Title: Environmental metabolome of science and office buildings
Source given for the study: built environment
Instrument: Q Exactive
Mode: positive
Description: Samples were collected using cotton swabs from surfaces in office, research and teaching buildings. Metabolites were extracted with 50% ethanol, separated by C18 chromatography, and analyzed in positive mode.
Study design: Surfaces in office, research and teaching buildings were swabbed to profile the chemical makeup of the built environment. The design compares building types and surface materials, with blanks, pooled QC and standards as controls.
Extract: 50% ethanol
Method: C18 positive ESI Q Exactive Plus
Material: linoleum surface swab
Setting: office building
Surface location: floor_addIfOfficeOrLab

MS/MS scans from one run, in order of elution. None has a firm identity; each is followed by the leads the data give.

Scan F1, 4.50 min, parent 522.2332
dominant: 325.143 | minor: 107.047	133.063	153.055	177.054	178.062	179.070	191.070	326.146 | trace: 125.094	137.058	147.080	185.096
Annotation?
Likely formula C26H32O10 ([M+NH4]+, ion C26H36NO10+). (p = 0.89).
Candidates for C26H32O10 [M+NH4]+, with the chance of each: Myricatomentoside I, COc1c2ccc(c1OC1OC(CO)C(O)C(O)C1O)CCCCC(=O)CCc1ccc(O)c(c1)O2 15% | COc1cc2ccc1Oc1cc(ccc1O)CCC(OC1OC(CO)C(O)C(O)C1O)CC(=O)CC2 6% | something else 79%
Annotated peaks: 153.055 C8H9O3+ | 177.054 C10H9O3+ | 179.070 C10H11O3+ | 191.070 C11H11O3+ | 325.143 C20H21O4+ (loss of C6H15NO6)

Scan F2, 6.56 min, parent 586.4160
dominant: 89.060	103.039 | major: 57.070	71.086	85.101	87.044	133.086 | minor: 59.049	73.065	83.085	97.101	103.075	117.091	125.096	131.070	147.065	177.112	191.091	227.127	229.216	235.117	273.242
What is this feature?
Tentatively CCCCCCCCCCOCCOCCOCCOCCOCCOCCOCCOCCOCC(=O)O or a related isomer (C28H56O11, [M+NH4]+). (p = 0.69).
Candidates for C28H56O11 [M+NH4]+, with the chance of each: CCCCCCCCCCOCCOCCOCCOCCOCCOCCOCCOCCOCC(=O)O 69% | something else 31%
Annotated peaks: 57.070 C4H9+ | 59.049 C3H7O+ | 71.086 C5H11+ | 73.065 C4H9O+ | 83.085 C6H11+ | 85.101 C6H13+ | 87.044 C4H7O2+ | 89.060 C4H9O2+ | 97.101 C7H13+ | 103.039 C4H7O3+ | 103.075 C5H11O2+ | 117.091 C6H13O2+ | 125.096 C8H13O+ | 131.070 C6H11O3+ | 133.086 C6H13O3+ | 147.065 C6H11O4+ | 177.112 C8H17O4+ | 191.091 C8H15O5+ | 227.127 C12H19O4+ | 229.216 C14H29O2+ | 235.117 C10H19O6+ | 273.242 C16H33O3+

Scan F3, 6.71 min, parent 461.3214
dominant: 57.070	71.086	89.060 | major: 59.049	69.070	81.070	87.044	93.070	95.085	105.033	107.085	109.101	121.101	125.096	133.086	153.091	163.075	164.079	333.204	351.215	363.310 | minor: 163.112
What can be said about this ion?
Ranked ion formulas (unconfirmed): C23H45N2O7+, score 0.63. If C23H45N2O7+: main product ions: 363.310 C20H43O5+, 163.112 C11H15O+, 163.075 C10H11O2+, 153.091 C9H13O2+, 133.086 C6H13O3+, 125.096 C8H13O+, 121.101 C9H13+, 109.101 C8H13+, 107.085 C8H11+, 105.033 C7H5O+, 95.085 C7H11+, 93.070 C7H9+, 89.060 C4H9O2+, 87.044 C4H7O2+, 81.070 C6H9+, 71.086 C5H11+, 69.070 C5H9+, 59.049 C3H7O+, 57.070 C4H9+.

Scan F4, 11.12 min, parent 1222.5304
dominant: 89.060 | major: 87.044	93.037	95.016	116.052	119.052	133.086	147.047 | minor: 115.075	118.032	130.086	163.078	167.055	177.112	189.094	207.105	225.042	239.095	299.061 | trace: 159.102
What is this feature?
Fragments with one fitting formula: 133.086 C6H13O3+, 115.075 C6H11O2+, 89.060 C4H9O2+, 87.044 C4H7O2+. Often a marker: 133.086 (polyethylene glycol unit), 89.060 (polyethylene glycol unit); isomers are possible.

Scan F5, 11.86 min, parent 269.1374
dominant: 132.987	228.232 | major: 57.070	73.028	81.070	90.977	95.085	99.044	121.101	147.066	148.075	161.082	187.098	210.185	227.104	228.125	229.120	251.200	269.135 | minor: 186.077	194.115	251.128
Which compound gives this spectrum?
Fragments with one fitting formula: 161.082 C8H9N4+, 147.066 C7H7N4+, 121.101 C9H13+, 99.044 C5H7O2+, 95.085 C7H11+, 81.070 C6H9+, 73.028 C3H5O2+, 57.070 C4H9+.
